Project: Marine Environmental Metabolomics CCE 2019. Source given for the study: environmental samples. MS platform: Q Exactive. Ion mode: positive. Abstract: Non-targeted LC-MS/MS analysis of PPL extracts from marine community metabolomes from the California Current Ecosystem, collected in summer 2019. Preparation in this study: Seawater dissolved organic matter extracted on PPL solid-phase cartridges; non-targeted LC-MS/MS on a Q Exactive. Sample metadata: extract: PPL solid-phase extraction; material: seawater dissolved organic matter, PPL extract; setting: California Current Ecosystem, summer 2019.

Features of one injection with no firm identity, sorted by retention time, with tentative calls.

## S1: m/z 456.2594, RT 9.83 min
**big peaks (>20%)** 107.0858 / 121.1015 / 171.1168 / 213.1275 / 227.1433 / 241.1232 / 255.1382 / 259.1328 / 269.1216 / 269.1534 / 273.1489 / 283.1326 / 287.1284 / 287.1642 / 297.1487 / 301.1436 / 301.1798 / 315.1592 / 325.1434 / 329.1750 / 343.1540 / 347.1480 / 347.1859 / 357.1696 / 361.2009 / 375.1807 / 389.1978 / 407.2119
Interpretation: Likely formula C23H34O8 ([M+NH4]+, ion C23H38NO8+).
Peaks:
107.0858 C8H11+
121.1015 C9H13+
171.1168 C13H15+
213.1275 C15H17O+
227.1433 C16H19O+
241.1232 C16H17O2+
325.1434 C20H21O4+ (C3H17NO4 lost)
329.1750 C20H25O4+ (C3H13NO4 lost)
343.1540 C20H23O5+ (C3H15NO3 lost)
347.1859 C20H27O5+ (C3H11NO3 lost)
357.1696 C21H25O5+ (C2H13NO3 lost)
361.2009 C21H29O5+ (C2H9NO3 lost)
375.1807 C21H27O6+ (C2H11NO2 lost)
389.1978 C22H29O6+ (CH9NO2 lost)

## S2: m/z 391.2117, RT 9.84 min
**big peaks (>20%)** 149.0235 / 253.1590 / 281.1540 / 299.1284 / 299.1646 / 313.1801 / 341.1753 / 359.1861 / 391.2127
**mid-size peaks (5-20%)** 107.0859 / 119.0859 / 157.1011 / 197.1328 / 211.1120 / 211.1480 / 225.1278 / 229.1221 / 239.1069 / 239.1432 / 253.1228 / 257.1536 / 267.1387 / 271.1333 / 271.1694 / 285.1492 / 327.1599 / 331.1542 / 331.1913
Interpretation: Likely formula C22H30O6 ([M+H]+, ion C22H31O6+).
Peaks:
107.0859 C8H11+
119.0859 C9H11+
149.0235 C8H5O3+
157.1011 C12H13+
197.1328 C15H17+ (C7H14O6 lost)
211.1120 C15H15O+ (C7H16O5 lost)
211.1480 C16H19+ (C6H12O6 lost)
225.1278 C16H17O+ (C6H14O5 lost)
239.1432 C17H19O+ (C5H12O5 lost)
253.1590 C18H21O+ (C4H10O5 lost)
257.1536 C17H21O2+ (C5H10O4 lost)
271.1333 C17H19O3+ (C5H12O3 lost)
271.1694 C18H23O2+ (C4H8O4 lost)
281.1540 C19H21O2+ (C3H10O4 lost)
285.1492 C18H21O3+ (C4H10O3 lost)
299.1646 C19H23O3+ (C3H8O3 lost)
313.1801 C20H25O3+ (C2H6O3 lost)
327.1599 C20H23O4+ (C2H8O2 lost)
331.1542 C19H23O5+ (C3H8O lost)
331.1913 C20H27O4+ (C2H4O2 lost)
341.1753 C21H25O4+ (CH6O2 lost)
359.1861 C21H27O5+ (CH4O lost)
391.2127 precursor

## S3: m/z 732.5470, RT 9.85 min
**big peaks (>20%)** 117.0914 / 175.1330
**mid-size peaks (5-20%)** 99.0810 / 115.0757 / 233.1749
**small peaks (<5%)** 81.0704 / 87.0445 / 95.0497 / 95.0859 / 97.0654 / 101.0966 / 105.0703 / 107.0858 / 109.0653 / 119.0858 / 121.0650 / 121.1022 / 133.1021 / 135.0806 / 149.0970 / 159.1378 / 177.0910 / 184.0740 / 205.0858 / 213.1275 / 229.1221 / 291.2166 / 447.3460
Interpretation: [M+NH4]+ of C36H74O13; best candidate, uncertain: PPG (12), CC(O)COC(C)COC(C)COC(C)COC(C)COC(C)COC(C)COC(C)COC(C)COC(C)COC(C)COC(C)CO. Class: Organooxygen compounds.
Peaks:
97.0654 C6H9O+
99.0810 C6H11O+
101.0966 C6H13O+
115.0757 C6H11O2+
117.0914 C6H13O2+
175.1330 C9H19O3+
233.1749 C12H25O4+
291.2166 C15H31O5+
Structure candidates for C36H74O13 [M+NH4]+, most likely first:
0.67 PPG (12), CC(O)COC(C)COC(C)COC(C)COC(C)COC(C)COC(C)COC(C)COC(C)COC(C)COC(C)COC(C)CO
0.05 OCCCOCCCOCCCOCCCOCCCOCCCOCCCOCCCOCCCOCCCOCCCOCCCO
0.28 other

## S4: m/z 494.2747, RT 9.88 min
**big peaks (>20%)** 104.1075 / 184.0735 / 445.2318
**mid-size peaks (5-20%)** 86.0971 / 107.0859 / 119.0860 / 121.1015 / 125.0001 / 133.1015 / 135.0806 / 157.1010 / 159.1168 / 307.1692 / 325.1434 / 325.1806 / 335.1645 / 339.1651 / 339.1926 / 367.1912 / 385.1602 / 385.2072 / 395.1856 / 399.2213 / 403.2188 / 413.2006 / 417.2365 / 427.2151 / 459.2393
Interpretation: Mass differences fit H2O + NH3 to 459.2393. Low-mass fragments fit 159.1168 C12H15+, 133.1015 C10H13+, 121.1015 C9H13+, 119.0860 C9H11+, 107.0859 C8H11+, 104.1075 C5H14NO+, 86.0971 C5H12N+. Possible markers: 104.1075 (choline).

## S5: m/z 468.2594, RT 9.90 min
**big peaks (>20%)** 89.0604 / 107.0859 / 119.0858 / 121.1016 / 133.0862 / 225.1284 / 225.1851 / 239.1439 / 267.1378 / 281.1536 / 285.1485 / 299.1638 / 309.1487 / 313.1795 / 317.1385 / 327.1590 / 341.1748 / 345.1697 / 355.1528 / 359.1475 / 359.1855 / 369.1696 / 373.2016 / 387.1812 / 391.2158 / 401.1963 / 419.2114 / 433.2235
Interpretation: Likely formula C24H34O8 ([M+NH4]+, ion C24H38NO8+).
Peaks:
89.0604 C4H9O2+
107.0859 C8H11+
119.0858 C9H11+
121.1016 C9H13+
133.0862 C6H13O3+
225.1284 C16H17O+
225.1851 C14H25O2+
239.1439 C17H19O+
341.1748 C21H25O4+ (C3H13NO4 lost)
359.1855 C21H27O5+ (C3H11NO3 lost)
369.1696 C22H25O5+ (C2H13NO3 lost)
373.2016 C22H29O5+ (C2H9NO3 lost)
387.1812 C22H27O6+ (C2H11NO2 lost)
401.1963 C23H29O6+ (CH9NO2 lost)
433.2235 C24H33O7+ (H2O + NH3 lost)

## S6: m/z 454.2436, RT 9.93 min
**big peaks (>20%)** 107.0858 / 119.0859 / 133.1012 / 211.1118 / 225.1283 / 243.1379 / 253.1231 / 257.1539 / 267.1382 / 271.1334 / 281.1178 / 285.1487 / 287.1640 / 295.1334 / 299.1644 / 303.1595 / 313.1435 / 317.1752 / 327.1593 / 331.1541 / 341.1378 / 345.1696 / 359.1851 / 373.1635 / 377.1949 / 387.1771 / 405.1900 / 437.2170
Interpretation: Likely formula C23H32O8 ([M+NH4]+, ion C23H36NO8+).
Peaks:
107.0858 C8H11+
119.0859 C9H11+
133.1012 C10H13+
211.1118 C15H15O+
225.1283 C16H17O+
243.1379 C16H19O2+
257.1539 C17H21O2+ (C6H15NO6 lost)
303.1595 C18H23O4+ (C5H13NO4 lost)
317.1752 C19H25O4+ (C4H11NO4 lost)
327.1593 C20H23O4+ (C3H13NO4 lost)
345.1696 C20H25O5+ (C3H11NO3 lost)
437.2170 C23H33O8+ (NH3 lost)

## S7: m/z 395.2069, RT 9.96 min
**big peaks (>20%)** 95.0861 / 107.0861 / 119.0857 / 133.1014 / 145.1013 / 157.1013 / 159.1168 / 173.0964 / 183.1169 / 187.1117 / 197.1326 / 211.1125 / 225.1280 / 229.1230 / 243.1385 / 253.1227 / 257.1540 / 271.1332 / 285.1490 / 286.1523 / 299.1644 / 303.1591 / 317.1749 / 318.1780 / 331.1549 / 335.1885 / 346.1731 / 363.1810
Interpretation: Likely formula C21H30O7 ([M+H]+, ion C21H31O7+).
Peaks:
95.0861 C7H11+
107.0861 C8H11+
119.0857 C9H11+
133.1014 C10H13+
145.1013 C11H13+
157.1013 C12H13+
159.1168 C12H15+
173.0964 C12H13O+
183.1169 C14H15+
187.1117 C13H15O+
197.1326 C15H17+ (C6H14O7 lost)
211.1125 C15H15O+ (C6H16O6 lost)
229.1230 C15H17O2+ (C6H14O5 lost)
243.1385 C16H19O2+ (C5H12O5 lost)
257.1540 C17H21O2+ (C4H10O5 lost)
285.1490 C18H21O3+ (C3H10O4 lost)
299.1644 C19H23O3+ (C2H8O4 lost)
303.1591 C18H23O4+ (C3H8O3 lost)
317.1749 C19H25O4+ (C2H6O3 lost)
331.1549 C19H23O5+ (C2H8O2 lost)
363.1810 C20H27O6+ (CH4O lost)

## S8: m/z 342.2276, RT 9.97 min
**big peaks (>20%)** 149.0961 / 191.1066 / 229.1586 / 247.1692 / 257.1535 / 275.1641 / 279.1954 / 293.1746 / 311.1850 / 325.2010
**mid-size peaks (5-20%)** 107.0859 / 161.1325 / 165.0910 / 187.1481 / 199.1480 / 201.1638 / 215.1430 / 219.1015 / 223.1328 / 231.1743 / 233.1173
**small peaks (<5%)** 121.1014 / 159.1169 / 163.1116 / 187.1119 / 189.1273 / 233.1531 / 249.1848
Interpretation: Likely formula C18H28O5 ([M+NH4]+, ion C18H32NO5+).

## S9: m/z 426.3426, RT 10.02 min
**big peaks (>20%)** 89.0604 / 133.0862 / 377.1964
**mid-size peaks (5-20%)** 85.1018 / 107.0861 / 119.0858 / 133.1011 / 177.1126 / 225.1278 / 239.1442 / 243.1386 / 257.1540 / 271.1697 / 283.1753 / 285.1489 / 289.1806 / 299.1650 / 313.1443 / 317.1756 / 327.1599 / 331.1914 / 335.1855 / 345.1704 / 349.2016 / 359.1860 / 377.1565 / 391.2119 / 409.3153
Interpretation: [M+NH4]+ of C21H44O7; a weak lead is CCCCCCCCCOCCOCCOCCOCCOCCOCCO or something close to it. Class: Organooxygen compounds.
Peaks:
85.1018 C6H13+
89.0604 C4H9O2+
107.0861 C8H11+
119.0858 C9H11+
133.0862 C6H13O3+
133.1011 C10H13+
177.1126 C8H17O4+
283.1753 C12H27O7+ (C9H21N lost)
Structure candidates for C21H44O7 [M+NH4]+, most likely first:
0.22 CCCCCCCCCOCCOCCOCCOCCOCCOCCO
0.78 other

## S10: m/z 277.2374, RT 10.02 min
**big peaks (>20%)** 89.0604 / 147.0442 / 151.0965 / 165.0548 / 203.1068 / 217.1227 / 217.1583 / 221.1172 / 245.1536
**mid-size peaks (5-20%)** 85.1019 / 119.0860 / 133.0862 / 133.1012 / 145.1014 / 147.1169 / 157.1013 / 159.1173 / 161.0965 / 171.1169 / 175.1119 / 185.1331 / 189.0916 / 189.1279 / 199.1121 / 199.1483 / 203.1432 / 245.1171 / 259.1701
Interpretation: Ion formula C15H33O4+; adduct and structure open. A better scan would help confirm this. Much of the strong signal is not assigned to this ion.

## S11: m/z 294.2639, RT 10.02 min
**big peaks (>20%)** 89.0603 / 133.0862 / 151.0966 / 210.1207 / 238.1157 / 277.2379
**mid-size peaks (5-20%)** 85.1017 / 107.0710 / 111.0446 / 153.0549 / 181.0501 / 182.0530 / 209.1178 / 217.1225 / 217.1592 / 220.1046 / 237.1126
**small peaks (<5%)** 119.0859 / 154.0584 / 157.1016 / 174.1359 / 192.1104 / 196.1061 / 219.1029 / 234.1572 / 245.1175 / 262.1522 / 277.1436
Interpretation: [M+NH4]+ of C15H32O4; best candidate, uncertain: 2-[2-(2-nonoxyethoxy)ethoxy]ethanol, CCCCCCCCCOCCOCCOCCO. Class: Organooxygen compounds.
Peaks:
85.1017 C6H13+
107.0710 C4H11O3+ (C11H25NO lost)
151.0966 C6H15O4+ (C9H21N lost)
277.2379 C15H33O4+ (NH3 lost)
Structure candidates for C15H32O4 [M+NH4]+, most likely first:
0.56 2-[2-(2-nonoxyethoxy)ethoxy]ethanol, CCCCCCCCCOCCOCCOCCO
0.03 2-[2-[2-(7-methyloctoxy)ethoxy]ethoxy]ethanol, CC(C)CCCCCCOCCOCCOCCO
0.41 other

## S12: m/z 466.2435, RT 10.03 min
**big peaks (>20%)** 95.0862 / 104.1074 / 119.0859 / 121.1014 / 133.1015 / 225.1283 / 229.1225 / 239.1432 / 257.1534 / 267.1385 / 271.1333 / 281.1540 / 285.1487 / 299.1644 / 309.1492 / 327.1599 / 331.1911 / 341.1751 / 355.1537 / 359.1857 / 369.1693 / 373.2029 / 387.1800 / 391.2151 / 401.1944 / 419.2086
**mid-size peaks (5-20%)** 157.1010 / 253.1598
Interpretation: Tentative composition C24H36NO8+.
Peaks:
95.0862 C7H11+
119.0859 C9H11+
121.1014 C9H13+
133.1015 C10H13+
157.1010 C12H13+
225.1283 C16H17O+
229.1225 C15H17O2+
239.1432 C17H19O+
253.1598 C18H21O+
271.1333 C17H19O3+ (C7H17NO5 lost)
285.1487 C18H21O3+ (C6H15NO5 lost)
299.1644 C19H23O3+ (C5H13NO5 lost)
331.1911 C20H27O4+ (C4H9NO4 lost)
341.1751 C21H25O4+ (C3H11NO4 lost)
359.1857 C21H27O5+ (C3H9NO3 lost)
373.2029 C22H29O5+ (C2H7NO3 lost)
419.2086 C23H31O7+ (CH5NO lost)

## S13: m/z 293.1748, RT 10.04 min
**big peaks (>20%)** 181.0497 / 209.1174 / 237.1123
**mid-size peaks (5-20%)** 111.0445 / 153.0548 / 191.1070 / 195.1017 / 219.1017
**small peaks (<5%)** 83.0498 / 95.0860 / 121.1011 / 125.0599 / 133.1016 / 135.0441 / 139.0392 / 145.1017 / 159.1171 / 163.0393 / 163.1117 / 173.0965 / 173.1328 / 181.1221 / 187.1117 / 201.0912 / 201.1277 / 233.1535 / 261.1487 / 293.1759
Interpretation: Likely formula C17H24O4 ([M+H]+, ion C17H25O4+).
Peaks:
111.0445 C6H7O2+ (C11H18O2 lost)
125.0599 C7H9O2+ (C10H16O2 lost)
153.0548 C8H9O3+ (C9H16O lost)
163.0393 C9H7O3+ (C8H18O lost)
173.1328 C13H17+ (C4H8O4 lost)
181.0497 C9H9O4+ (C8H16 lost)
191.1070 C12H15O2+ (C5H10O2 lost)
195.1017 C11H15O3+ (C6H10O lost)
209.1174 C12H17O3+ (C5H8O lost)
219.1017 C13H15O3+ (C4H10O lost)
237.1123 C13H17O4+ (C4H8 lost)
261.1487 C16H21O3+ (CH4O lost)
293.1759 precursor

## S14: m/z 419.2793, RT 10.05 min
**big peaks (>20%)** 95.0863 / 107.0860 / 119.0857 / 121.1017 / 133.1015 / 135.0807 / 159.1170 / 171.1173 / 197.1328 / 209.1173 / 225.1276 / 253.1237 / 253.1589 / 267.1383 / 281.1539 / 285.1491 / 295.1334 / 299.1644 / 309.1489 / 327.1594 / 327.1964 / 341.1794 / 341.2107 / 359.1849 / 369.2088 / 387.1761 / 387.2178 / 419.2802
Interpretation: Tentative composition C25H39O5+.

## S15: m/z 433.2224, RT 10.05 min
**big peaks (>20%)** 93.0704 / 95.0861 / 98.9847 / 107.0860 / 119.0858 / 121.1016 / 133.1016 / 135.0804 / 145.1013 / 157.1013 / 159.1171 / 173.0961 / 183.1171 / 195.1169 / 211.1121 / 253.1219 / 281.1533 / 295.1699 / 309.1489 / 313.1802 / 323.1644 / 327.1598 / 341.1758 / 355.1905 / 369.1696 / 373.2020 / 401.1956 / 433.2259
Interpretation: Ion formula C24H33O7+; adduct and structure open.
Peaks:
93.0704 C7H9+
95.0861 C7H11+
107.0860 C8H11+
119.0858 C9H11+
121.1016 C9H13+
133.1016 C10H13+
135.0804 C9H11O+
145.1013 C11H13+
157.1013 C12H13+
159.1171 C12H15+
173.0961 C12H13O+
183.1171 C14H15+
195.1169 C15H15+
211.1121 C15H15O+
295.1699 C20H23O2+ (C4H10O5 lost)
313.1802 C20H25O3+ (C4H8O4 lost)
323.1644 C21H23O3+ (C3H10O4 lost)
327.1598 C20H23O4+ (C4H10O3 lost)
341.1758 C21H25O4+ (C3H8O3 lost)
355.1905 C22H27O4+ (C2H6O3 lost)
369.1696 C22H25O5+ (C2H8O2 lost)
373.2020 C22H29O5+ (C2H4O2 lost)
433.2259 precursor

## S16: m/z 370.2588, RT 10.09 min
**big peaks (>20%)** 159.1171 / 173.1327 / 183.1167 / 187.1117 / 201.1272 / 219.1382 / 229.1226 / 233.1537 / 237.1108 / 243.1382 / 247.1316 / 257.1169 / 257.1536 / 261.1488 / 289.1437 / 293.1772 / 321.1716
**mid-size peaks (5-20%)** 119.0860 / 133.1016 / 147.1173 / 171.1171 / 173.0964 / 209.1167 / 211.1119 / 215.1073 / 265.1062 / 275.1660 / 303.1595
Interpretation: Tentative composition C20H36NO5+. A better scan would help confirm this.

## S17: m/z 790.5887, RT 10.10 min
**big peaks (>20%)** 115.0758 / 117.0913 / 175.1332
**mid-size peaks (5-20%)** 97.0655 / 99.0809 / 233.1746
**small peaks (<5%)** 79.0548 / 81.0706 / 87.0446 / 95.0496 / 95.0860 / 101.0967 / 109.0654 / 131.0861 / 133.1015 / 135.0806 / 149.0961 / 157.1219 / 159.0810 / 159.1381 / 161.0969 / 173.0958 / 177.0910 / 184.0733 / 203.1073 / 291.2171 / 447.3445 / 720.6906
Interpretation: [M+NH4]+ of C39H80O14, probably CC(O)COC(C)COC(C)COC(C)COC(C)COC(C)COC(C)COC(C)COC(C)COC(C)COC(C)COC(C)COC(C)CO.
Peaks:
97.0655 C6H9O+
99.0809 C6H11O+
101.0967 C6H13O+
115.0758 C6H11O2+
117.0913 C6H13O2+
175.1332 C9H19O3+
Structure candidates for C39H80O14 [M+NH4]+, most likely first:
0.75 CC(O)COC(C)COC(C)COC(C)COC(C)COC(C)COC(C)COC(C)COC(C)COC(C)COC(C)COC(C)COC(C)CO
0.25 other

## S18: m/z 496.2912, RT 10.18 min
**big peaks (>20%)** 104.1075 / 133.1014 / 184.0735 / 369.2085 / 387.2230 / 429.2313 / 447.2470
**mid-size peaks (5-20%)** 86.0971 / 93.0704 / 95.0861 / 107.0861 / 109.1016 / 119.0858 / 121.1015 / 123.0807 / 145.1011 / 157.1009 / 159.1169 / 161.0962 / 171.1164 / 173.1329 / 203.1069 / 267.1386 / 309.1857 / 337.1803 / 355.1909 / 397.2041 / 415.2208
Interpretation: Low-mass fragments fit 173.1329 C13H17+, 159.1169 C12H15+, 145.1011 C11H13+, 133.1014 C10H13+, 123.0807 C8H11O+, 121.1015 C9H13+, 119.0858 C9H11+, 109.1016 C8H13+, 107.0861 C8H11+, 104.1075 C5H14NO+, 95.0861 C7H11+, 93.0704 C7H9+, 86.0971 C5H12N+. Possible markers: 104.1075 (choline).

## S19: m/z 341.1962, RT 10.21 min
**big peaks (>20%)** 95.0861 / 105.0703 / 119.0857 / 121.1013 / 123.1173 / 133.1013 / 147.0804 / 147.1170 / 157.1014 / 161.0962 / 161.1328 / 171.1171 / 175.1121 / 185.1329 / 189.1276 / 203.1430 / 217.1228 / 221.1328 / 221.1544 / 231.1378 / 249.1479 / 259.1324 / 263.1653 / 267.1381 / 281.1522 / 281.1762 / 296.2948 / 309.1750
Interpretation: Tentative composition C18H29O6+.
Peaks:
95.0861 C7H11+
105.0703 C8H9+
119.0857 C9H11+
121.1013 C9H13+
123.1173 C9H15+
133.1013 C10H13+
147.0804 C10H11O+ (C8H18O5 lost)
147.1170 C11H15+ (C7H14O6 lost)
157.1014 C12H13+ (C6H16O6 lost)
161.0962 C11H13O+ (C7H16O5 lost)
161.1328 C12H17+ (C6H12O6 lost)
171.1171 C13H15+ (C5H14O6 lost)
175.1121 C12H15O+ (C6H14O5 lost)
185.1329 C14H17+ (C4H12O6 lost)
189.1276 C13H17O+ (C5H12O5 lost)
203.1430 C14H19O+ (C4H10O5 lost)
221.1328 C17H17+ (CH12O6 lost)
221.1544 C14H21O2+ (C4H8O4 lost)
263.1653 C16H23O3+ (C2H6O3 lost)
281.1762 C16H25O4+ (C2H4O2 lost)
